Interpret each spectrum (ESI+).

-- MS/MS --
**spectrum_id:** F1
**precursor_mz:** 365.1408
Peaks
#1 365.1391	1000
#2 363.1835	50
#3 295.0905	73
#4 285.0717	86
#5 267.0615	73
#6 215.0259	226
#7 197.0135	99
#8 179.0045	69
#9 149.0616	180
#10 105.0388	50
Ion formula probably C20H22NaO5+. This scan alone may not settle the call. Elutes at 5.3 min.

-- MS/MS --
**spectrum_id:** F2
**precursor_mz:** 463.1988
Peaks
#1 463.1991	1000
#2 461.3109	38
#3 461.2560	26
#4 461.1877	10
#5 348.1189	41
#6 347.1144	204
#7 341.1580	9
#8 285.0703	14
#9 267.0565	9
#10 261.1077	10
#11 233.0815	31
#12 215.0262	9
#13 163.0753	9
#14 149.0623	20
Ion C22H32NaO9+, likely [M+Na]+ of C22H32O9; structure open. This scan alone may not settle the call. Elutes at 5.3 min.
Fragment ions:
m/z 163.0753 C10H11O2+
m/z 261.1077 C13H18NaO4+
m/z 347.1144 C16H20NaO7+ (C6H12O2 lost)
m/z 463.1991 precursor

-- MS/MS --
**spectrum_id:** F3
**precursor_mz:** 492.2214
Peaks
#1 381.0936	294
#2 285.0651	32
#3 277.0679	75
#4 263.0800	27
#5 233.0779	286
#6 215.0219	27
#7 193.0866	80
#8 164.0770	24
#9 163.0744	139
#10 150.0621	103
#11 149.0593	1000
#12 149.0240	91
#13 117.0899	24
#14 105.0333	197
Ion C25H34NO9+, likely [M+NH4]+ of C25H30O9; structure open. Likely class: Benzene and substituted derivatives. This ion alone may not settle the call. Elutes at 5.7 min.
Fragment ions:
m/z 105.0333 C7H5O+
m/z 149.0240 C8H5O3+
m/z 149.0593 C9H9O2+
m/z 163.0744 C10H11O2+
m/z 193.0866 C11H13O3+
m/z 277.0679 C14H13O6+

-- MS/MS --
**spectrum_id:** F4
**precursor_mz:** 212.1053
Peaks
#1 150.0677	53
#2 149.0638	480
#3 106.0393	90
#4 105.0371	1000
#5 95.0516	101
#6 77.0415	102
Ranked ion formulas (unconfirmed): C6H18N3O3S+ (score 0.13, explains 81%). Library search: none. Elutes at 2.1 min.

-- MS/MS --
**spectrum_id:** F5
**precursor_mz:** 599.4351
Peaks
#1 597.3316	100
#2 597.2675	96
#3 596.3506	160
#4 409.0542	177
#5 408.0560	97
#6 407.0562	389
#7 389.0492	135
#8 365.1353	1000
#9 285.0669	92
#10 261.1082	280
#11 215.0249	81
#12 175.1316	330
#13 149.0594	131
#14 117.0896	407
Ion formula probably C30H63O11+. Some main peaks are unassigned, so the spectrum may be mixed. Elutes at 5.7 min.

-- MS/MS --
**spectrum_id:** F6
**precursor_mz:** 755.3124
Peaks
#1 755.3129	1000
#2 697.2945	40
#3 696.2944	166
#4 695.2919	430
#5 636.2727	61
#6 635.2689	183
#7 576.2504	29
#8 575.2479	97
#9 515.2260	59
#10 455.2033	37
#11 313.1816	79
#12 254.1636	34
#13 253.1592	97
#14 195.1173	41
Mass differences fit C2H4O2 to 695.2919, C6H12O6 to 575.2479. No formula scored well. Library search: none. Elutes at 5.5 min.

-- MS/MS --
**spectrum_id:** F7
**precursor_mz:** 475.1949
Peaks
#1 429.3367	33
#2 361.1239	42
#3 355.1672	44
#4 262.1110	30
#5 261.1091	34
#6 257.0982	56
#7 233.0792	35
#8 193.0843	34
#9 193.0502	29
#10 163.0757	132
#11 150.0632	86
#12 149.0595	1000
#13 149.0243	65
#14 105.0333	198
Ion C25H31O9+, likely [M+H]+ of C25H30O9; structure open. Likely class: Benzene and substituted derivatives. This ion alone may not settle the call. Elutes at 5.7 min.
Fragment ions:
m/z 105.0333 C7H5O+
m/z 149.0243 C8H5O3+
m/z 149.0595 C9H9O2+
m/z 163.0757 C10H11O2+
m/z 257.0982 C19H13O+

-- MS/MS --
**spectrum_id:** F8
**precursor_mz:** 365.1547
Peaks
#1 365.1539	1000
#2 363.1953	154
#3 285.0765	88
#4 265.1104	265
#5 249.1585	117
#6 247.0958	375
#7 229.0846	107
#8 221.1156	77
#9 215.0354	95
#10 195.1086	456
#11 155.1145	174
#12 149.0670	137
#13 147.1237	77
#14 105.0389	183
Low-mass fragments fit 147.1237 C5H15N4O+. No formula scored well. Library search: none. Elutes at 4.2 min.

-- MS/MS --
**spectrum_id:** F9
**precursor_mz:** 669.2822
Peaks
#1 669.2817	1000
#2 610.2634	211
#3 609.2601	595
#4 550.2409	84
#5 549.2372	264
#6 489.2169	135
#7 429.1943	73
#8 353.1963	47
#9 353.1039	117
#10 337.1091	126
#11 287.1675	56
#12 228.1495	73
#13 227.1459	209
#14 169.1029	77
Ion formula probably C30H46NaO15+. This scan alone may not settle the call. Elutes at 5.3 min.
Fragment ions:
m/z 169.1029 C13H13+
m/z 227.1459 C16H19O+
m/z 287.1675 C18H23O3+
m/z 489.2169 C19H37O14+ (C11H9NaO lost)
m/z 669.2817 precursor

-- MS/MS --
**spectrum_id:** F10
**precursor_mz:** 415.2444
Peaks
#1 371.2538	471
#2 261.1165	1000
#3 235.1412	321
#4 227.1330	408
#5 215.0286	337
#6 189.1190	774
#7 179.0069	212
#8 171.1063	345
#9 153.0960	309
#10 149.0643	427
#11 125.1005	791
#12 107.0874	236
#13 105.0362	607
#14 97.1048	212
Ion formula probably C23H36NaO5+. This ion alone may not settle the call. Some main peaks are unassigned, so the spectrum may be mixed. Elutes at 4.8 min.

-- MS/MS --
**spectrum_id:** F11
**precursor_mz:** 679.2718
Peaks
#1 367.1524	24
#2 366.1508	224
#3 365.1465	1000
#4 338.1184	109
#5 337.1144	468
Ranked ion formulas (unconfirmed): C37H43O12+ (score 0.08, explains 100%). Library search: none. Elutes at 2.3 min.

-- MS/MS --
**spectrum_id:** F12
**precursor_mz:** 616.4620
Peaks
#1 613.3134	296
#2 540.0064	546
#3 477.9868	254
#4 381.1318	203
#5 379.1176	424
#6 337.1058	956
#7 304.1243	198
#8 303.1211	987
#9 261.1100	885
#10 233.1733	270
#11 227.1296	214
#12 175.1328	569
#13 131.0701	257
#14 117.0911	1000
Ion formula probably C30H66NO11+. This ion alone may not settle the call. Elutes at 5.7 min.

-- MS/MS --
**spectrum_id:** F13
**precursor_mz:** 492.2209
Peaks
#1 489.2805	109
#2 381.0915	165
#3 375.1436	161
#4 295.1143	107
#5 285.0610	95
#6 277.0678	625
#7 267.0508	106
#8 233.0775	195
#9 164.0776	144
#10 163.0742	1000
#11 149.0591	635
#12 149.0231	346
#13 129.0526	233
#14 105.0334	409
Ion C25H34NO9+, likely [M+NH4]+ of C25H30O9; structure open. Likely class: Benzene and substituted derivatives. This ion alone may not settle the call. Elutes at 5.7 min.
Fragment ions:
m/z 105.0334 C7H5O+
m/z 149.0231 C8H5O3+
m/z 149.0591 C9H9O2+
m/z 163.0742 C10H11O2+
m/z 267.0508 C12H11O7+
m/z 285.0610 C12H13O8+
m/z 375.1436 C20H23O7+ (C5H11NO2 lost)

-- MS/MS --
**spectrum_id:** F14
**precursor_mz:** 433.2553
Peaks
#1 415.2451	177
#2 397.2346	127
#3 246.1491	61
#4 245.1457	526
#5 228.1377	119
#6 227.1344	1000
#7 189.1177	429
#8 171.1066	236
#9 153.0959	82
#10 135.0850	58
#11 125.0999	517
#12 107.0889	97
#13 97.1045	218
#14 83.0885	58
Mass differences fit H2O to 415.2451, 2 H2O to 397.2346. No formula scored well. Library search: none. Elutes at 4.9 min.

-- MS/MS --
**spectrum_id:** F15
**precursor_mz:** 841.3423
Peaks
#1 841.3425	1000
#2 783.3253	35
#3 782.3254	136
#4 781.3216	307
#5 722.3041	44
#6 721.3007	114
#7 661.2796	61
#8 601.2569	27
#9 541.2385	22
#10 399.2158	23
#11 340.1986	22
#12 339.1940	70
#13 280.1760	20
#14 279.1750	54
Mass differences fit C2H4O2 to 781.3216, C6H12O6 to 661.2796. No formula scored well. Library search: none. Elutes at 5.7 min.

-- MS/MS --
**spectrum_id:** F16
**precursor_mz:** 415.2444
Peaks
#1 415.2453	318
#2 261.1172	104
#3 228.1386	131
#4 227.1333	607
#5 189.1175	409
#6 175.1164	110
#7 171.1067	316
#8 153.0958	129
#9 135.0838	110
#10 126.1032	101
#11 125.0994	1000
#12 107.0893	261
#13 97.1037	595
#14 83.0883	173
Ion formula probably C23H36NaO5+. This ion alone may not settle the call. Some main peaks are unassigned, so the spectrum may be mixed. Elutes at 4.9 min.

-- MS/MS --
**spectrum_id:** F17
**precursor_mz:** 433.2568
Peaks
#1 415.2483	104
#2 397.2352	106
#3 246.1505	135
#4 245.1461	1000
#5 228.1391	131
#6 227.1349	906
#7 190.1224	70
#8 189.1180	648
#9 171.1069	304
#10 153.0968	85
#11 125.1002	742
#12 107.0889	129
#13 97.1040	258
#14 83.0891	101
Mass differences fit H2O to 415.2483, 2 H2O to 397.2352. No formula scored well. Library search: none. Elutes at 4.8 min.

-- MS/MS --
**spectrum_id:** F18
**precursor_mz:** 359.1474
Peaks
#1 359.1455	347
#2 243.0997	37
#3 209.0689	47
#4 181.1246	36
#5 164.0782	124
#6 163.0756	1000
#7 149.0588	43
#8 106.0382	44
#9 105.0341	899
Ion formula probably C18H24NaO6+. Elutes at 5.5 min.
Fragment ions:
m/z 105.0341 C7H5O+
m/z 163.0756 C10H11O2+ (C8H13NaO4 lost)
m/z 359.1455 precursor

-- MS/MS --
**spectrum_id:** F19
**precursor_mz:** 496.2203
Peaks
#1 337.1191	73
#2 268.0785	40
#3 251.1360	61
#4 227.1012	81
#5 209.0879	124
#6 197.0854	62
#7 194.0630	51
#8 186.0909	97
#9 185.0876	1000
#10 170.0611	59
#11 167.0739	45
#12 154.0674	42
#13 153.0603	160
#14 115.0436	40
Ranked ion formulas (unconfirmed): C21H38NO10S+ (score 0.08, explains 97%). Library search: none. Elutes at 2.5 min.

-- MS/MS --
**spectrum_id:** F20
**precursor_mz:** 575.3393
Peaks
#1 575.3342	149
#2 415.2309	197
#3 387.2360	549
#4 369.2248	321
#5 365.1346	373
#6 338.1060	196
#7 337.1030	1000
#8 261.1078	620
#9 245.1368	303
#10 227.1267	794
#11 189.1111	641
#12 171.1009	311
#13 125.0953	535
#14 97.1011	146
Ion formula probably C29H51O11+. Elutes at 5.7 min.
Fragment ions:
m/z 97.1011 C7H13+
m/z 125.0953 C8H13O+
m/z 171.1009 C9H15O3+
m/z 189.1111 C9H17O4+
m/z 227.1267 C12H19O4+
m/z 245.1368 C12H21O5+
m/z 369.2248 C20H33O6+
m/z 387.2360 C20H35O7+ (C9H16O4 lost)
m/z 415.2309 C21H35O8+ (C8H16O3 lost)

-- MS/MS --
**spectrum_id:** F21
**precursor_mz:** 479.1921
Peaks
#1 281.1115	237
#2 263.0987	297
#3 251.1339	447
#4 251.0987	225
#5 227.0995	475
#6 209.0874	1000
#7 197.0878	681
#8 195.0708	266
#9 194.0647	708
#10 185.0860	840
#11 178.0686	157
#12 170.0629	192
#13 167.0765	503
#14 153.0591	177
Ranked ion formulas (unconfirmed): C25H27N4O6+ (score 0.08, explains 100%). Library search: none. Elutes at 2.5 min.

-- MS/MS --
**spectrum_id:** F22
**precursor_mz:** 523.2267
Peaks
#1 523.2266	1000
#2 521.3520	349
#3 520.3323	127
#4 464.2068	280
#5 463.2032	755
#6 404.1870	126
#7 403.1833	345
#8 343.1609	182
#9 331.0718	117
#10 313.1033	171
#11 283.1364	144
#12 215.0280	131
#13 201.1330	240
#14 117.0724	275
Mass differences fit C2H4O2 to 463.2032, C6H12O6 to 343.1609. No formula scored well. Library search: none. Elutes at 5.0 min.

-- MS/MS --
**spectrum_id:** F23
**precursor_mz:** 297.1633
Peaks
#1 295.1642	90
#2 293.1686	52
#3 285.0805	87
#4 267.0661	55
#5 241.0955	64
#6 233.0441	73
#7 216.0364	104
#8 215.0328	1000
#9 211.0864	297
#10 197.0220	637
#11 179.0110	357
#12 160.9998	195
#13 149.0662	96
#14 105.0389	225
Ion formula probably C18H21N2O2+. This scan alone may not settle the call. Some main peaks are unassigned, so the spectrum may be mixed. Elutes at 3.9 min.

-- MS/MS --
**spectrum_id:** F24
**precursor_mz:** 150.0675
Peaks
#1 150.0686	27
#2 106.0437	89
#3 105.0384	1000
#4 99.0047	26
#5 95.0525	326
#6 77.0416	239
Ion C7H8N3O+, likely [M+H]+ of C7H7N3O; structure open. Some main peaks are unassigned, so the spectrum may be mixed. Elutes at 2.2 min.

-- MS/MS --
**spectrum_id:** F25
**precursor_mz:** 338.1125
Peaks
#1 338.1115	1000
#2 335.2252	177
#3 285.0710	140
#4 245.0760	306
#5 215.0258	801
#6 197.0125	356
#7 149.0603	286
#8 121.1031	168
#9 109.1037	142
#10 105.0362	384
Ranked ion formulas (unconfirmed): C16H18F2N3OS+ (score 0.86, explains 83%). Top candidate: [M+H]+ of C16H17F2N3OS. Under C16H18F2N3OS+: assigned ions: 215.0258 C11H7N2OS+, 105.0362 C4H9OS+. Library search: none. Elutes at 5.3 min.

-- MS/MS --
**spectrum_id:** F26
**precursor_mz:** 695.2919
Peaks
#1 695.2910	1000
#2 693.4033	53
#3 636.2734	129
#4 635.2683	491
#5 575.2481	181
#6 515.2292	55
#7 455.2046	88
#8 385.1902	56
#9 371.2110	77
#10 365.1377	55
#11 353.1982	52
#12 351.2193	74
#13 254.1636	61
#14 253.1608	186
Ion C32H48NaO15+, likely [M+Na]+ of C32H48O15; structure open. This scan alone may not settle the call. Elutes at 5.5 min.
Fragment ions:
m/z 253.1608 C18H21O+
m/z 351.2193 C20H31O5+
m/z 371.2110 C19H31O7+
m/z 385.1902 C19H29O8+
m/z 455.2046 C24H32NaO7+
m/z 635.2683 C30H44NaO13+ (C2H4O2 lost)
m/z 695.2910 precursor

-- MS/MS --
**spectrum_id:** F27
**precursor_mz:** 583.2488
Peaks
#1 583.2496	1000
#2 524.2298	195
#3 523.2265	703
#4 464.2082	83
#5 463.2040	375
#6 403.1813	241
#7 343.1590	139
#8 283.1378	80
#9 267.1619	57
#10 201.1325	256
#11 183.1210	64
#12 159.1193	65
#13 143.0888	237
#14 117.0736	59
Ion formula probably C33H35N4O6+. This scan alone may not settle the call. Elutes at 5.0 min.
Fragment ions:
m/z 283.1378 C12H19N4O4+
m/z 523.2265 C32H31N2O5+ (CH4N2O lost)
m/z 583.2496 precursor

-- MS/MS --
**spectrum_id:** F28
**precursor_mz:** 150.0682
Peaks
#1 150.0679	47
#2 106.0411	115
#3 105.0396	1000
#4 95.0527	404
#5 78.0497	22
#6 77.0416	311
Ion formula probably C7H8N3O+. This scan alone may not settle the call. Some main peaks are unassigned, so the spectrum may be mixed. Elutes at 2.4 min.

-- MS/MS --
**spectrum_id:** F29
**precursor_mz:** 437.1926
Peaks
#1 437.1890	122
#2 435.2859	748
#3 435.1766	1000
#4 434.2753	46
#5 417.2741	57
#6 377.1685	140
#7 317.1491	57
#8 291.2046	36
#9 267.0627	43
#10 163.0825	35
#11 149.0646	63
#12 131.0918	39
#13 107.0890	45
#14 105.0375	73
Ion formula probably C24H30NaO6+. Elutes at 4.7 min.

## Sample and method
Sample origin: Homo sapiens
Acquired on: maXis
Preparation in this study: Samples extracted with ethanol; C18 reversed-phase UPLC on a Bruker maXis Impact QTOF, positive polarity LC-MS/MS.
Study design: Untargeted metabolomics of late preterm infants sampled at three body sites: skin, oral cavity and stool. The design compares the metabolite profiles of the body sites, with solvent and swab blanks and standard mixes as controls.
Clinical group: healthy late preterm infant
Material: oral cavity swab
Method: C18 RP-UPLC maXis Impact positive mode
